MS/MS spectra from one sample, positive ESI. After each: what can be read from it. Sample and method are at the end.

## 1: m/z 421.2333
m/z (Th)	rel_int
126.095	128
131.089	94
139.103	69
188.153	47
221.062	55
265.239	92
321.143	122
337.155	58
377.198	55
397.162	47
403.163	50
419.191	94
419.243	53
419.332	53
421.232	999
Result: Ion formula C18H39NaO7P+; adduct and structure open. This scan alone may not settle the call. Retention time: 6.1 min.

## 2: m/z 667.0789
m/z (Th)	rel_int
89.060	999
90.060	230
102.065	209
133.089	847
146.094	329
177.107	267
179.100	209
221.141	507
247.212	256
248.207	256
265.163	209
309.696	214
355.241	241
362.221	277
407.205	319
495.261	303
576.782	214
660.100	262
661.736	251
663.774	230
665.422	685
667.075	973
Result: Small ions: 102.065 C3H8N3O+, 89.060 C4H9O2+. Retention time: 6.1 min.

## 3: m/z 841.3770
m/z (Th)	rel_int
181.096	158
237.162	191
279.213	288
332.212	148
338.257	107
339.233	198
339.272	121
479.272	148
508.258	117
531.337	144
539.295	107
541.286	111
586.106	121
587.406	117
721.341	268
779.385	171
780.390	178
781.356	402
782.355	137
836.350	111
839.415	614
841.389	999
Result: Ion formula probably C39H62NaO18+. This ion alone may not settle the call. Retention time: 6.0 min.
Peak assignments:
  m/z 841.389 C39H62NaO18+ precursor
  m/z 781.356 C37H58NaO16+ loss of C2H4O2
  m/z 780.390 C38H61NaO15+•
  m/z 779.385 C38H60NaO15+ loss of CH2O3
  m/z 541.286 C24H45O13+
  m/z 539.295 C30H44NaO7+
  m/z 531.337 C24H51O12+
  m/z 339.233 C23H31O2+
  m/z 338.257 C22H35NaO+•

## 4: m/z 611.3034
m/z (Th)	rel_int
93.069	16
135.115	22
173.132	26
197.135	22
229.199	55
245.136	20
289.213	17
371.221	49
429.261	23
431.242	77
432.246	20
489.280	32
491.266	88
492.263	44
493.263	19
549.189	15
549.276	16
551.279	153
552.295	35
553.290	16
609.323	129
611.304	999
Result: Likely formula C29H48O12 ([M+Na]+, ion C29H48NaO12+). This scan alone may not settle the call. Retention time: 6.0 min.
Peak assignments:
  m/z 611.304 C29H48NaO12+ precursor
  m/z 552.295 C29H44O10+•
  m/z 551.279 C27H44NaO10+ loss of C2H4O2
  m/z 491.266 C27H39O8+ loss of C2H9NaO4
  m/z 489.280 C26H42NaO7+ loss of C3H6O5
  m/z 431.242 C23H36NaO6+ loss of C6H12O6
  m/z 289.213 C17H30NaO2+
  m/z 245.136 C10H22NaO5+
  m/z 173.132 C13H17+
  m/z 93.069 C7H9+

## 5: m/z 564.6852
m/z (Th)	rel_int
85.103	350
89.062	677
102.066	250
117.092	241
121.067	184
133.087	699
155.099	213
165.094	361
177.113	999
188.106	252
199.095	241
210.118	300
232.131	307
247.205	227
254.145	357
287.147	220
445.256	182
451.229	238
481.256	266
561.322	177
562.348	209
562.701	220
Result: No annotation. Retention time: 6.2 min.

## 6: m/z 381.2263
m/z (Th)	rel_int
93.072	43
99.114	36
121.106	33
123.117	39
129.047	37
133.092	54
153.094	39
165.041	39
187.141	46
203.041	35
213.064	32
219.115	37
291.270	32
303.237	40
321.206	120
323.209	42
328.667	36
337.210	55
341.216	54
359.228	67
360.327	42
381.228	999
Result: Precursor loses C2H4O2 to 321.206. Small ions: 123.117 C9H15+. Retention time: 6.1 min.

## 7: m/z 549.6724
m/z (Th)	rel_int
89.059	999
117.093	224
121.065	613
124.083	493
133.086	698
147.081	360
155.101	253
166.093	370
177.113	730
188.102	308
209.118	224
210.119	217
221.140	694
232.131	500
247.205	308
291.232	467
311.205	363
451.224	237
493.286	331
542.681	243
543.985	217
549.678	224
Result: Small ions: 133.086 C6H13O3+, 121.065 C8H9O+, 89.059 C4H9O2+. Retention time: 6.2 min.

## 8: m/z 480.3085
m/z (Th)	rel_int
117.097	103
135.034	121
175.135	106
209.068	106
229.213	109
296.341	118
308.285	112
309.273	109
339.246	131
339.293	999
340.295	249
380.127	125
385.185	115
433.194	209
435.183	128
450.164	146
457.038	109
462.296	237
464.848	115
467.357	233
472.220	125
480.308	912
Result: Ion formula probably C23H47NO7P+. Much of the strong signal is not assigned to this ion. Retention time: 5.9 min.

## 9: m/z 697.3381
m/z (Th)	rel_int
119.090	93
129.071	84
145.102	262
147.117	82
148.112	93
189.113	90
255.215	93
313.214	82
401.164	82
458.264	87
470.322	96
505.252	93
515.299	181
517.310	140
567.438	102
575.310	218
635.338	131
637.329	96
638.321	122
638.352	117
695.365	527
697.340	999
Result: Ion formula probably C33H54NaO14+. This scan alone may not settle the call. Retention time: 6.0 min.

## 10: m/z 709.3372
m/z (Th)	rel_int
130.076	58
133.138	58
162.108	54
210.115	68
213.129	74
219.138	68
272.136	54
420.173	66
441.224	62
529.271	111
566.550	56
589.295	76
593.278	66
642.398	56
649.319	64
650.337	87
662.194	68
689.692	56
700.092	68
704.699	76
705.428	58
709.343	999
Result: Ion formula probably C34H54NaO14+. This scan alone may not settle the call. Retention time: 6.0 min.

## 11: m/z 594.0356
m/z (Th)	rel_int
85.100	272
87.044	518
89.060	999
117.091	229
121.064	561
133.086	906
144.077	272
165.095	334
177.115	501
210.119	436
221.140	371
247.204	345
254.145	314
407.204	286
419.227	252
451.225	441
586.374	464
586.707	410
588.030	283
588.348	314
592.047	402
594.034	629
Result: Small ions: 133.086 C6H13O3+, 89.060 C4H9O2+, 87.044 C4H7O2+, 85.100 C6H13+. Retention time: 6.2 min.

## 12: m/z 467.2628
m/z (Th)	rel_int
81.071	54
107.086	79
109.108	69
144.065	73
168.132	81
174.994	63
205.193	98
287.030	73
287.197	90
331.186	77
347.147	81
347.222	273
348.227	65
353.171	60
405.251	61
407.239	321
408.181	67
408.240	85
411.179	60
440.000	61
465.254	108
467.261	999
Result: Ion formula C23H40NaO8+; adduct and structure open. This scan alone may not settle the call. Retention time: 6.2 min.

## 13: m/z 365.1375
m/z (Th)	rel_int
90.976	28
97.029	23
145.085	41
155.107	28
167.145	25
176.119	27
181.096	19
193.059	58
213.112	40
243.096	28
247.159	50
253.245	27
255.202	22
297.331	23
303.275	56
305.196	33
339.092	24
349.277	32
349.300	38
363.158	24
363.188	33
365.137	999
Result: Ion formula probably C20H22NaO5+. This scan alone may not settle the call. Retention time: 6.1 min.

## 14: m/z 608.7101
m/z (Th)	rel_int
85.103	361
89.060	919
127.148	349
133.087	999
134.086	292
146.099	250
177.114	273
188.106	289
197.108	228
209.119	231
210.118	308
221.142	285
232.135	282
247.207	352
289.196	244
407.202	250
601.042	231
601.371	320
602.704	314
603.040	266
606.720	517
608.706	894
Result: Small ions: 127.148 C9H19+, 89.060 C4H9O2+. Retention time: 6.2 min.

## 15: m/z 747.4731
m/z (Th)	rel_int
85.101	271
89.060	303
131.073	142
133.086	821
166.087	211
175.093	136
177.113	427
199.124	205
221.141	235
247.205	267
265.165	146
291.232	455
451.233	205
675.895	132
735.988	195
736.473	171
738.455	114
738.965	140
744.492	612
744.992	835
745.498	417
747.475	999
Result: Small ions: 166.087 C9H12NO2+, 133.086 C6H13O3+, 89.060 C4H9O2+, 85.101 C6H13+. Retention time: 6.2 min.

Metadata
Organism or sample type: Homo sapiens
Instrument: maXis impact HD
Run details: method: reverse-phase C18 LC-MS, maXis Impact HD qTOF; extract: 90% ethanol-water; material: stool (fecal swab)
Dataset: American Gut Phase 1 - Metabolomics
